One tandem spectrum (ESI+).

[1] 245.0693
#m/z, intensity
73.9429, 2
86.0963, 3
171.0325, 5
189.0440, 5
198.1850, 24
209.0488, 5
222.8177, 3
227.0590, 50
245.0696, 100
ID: Likely metal adduct ion. A better scan would help confirm this. Estimated probability 0.90. tR 195 s.

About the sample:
Source: Homo sapiens
Instrument: Q Exactive
This injection: treatment: sleep restriction/sleep loss; material: stool; time: visit 1; extract: ethanol-water (9:1); method: C18 reverse phase, positive mode, Q Exactive
Dataset: ONR Primary - Stool
